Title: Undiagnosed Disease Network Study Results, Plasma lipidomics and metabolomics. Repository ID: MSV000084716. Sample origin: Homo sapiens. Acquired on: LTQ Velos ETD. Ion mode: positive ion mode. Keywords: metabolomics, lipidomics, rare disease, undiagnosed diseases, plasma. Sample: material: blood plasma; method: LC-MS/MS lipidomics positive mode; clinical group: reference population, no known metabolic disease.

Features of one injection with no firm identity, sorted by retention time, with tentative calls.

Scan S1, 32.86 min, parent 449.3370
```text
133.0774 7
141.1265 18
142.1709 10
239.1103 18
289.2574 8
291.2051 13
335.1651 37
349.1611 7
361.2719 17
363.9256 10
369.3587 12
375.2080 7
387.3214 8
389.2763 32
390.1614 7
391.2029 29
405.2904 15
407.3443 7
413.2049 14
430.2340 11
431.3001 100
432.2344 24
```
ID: Ion formula probably C26H45N2O4+. This scan alone may not settle the call.

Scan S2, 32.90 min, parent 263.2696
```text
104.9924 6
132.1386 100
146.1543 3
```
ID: Ion formula probably C14H35N2O2+. (p = 0.74).
Peak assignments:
132.1386 C7H18NO+

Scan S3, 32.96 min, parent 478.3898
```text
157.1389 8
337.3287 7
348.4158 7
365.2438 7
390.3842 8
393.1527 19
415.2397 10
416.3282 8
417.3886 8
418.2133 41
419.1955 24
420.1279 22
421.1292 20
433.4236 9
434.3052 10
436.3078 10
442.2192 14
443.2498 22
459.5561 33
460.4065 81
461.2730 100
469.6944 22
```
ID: Ion formula probably C29H52NO4+. This scan alone may not settle the call. Much of the strong signal is not assigned to this ion.

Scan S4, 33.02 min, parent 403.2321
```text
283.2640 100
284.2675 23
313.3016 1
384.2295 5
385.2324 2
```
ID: Ion formula probably C20H35O8+. (p = 0.78)

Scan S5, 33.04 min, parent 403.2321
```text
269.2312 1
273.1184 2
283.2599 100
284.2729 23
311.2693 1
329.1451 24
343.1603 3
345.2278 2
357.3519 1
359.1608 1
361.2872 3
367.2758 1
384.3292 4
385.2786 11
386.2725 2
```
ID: Ion formula probably C20H35O8+. This scan alone may not settle the call. Much of the strong signal is not assigned to this ion.

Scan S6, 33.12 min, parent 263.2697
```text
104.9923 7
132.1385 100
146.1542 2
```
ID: Ion formula probably C14H35N2O2+. (p = 0.74).
Peak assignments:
132.1385 C7H18NO+

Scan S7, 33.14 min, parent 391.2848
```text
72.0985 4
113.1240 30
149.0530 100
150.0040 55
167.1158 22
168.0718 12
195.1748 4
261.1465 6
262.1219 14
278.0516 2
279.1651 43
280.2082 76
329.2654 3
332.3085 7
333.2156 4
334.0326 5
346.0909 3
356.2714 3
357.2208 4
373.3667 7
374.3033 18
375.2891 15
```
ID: Ion formula probably C24H39O4+. This scan alone may not settle the call. Much of the strong signal is not assigned to this ion.

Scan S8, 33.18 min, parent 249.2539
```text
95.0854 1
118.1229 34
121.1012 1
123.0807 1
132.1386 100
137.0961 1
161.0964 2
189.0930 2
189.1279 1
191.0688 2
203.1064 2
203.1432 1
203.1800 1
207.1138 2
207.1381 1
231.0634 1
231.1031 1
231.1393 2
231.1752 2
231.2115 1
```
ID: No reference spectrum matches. Formula: undetermined. By mass alone: 132.1386 C7H18NO+, 118.1229 C6H16NO+.

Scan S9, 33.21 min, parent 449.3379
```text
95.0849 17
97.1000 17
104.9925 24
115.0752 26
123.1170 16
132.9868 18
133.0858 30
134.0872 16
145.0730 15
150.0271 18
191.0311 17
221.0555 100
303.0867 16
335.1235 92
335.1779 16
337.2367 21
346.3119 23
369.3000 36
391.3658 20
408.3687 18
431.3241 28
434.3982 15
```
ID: Ion formula probably C26H45N2O4+.

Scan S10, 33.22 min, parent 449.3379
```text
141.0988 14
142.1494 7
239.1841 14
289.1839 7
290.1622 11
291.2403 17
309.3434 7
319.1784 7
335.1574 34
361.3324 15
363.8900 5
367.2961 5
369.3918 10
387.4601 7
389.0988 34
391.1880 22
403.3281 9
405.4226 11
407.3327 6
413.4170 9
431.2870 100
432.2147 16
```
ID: Ion formula probably C26H45N2O4+. This scan alone may not settle the call. Much of the strong signal is not assigned to this ion.

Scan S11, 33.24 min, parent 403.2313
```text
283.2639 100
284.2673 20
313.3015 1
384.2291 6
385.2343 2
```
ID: Ion formula probably C20H35O8+. This scan alone may not settle the call. (p = 0.74)

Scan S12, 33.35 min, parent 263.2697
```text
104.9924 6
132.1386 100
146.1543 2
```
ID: Ion formula probably C14H35N2O2+. (p = 0.74).
Peak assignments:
132.1386 C7H18NO+

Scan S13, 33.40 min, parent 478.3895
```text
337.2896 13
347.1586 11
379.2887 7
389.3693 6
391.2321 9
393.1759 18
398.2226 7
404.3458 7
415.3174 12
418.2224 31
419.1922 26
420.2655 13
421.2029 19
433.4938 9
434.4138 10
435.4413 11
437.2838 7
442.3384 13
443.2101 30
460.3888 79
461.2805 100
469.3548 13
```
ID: Ion formula probably C29H52NO4+. This scan alone may not settle the call. Much of the strong signal is not assigned to this ion.

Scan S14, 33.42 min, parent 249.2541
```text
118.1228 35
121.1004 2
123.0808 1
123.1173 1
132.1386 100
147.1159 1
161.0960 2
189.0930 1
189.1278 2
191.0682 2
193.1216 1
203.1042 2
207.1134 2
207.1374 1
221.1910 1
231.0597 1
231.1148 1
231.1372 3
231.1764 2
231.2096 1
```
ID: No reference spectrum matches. Formula: undetermined. By mass alone: 132.1386 C7H18NO+, 118.1228 C6H16NO+.

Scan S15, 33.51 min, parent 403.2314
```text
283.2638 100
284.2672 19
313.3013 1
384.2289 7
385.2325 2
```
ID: Ion formula probably C20H35O8+. This scan alone may not settle the call. (p = 0.89)
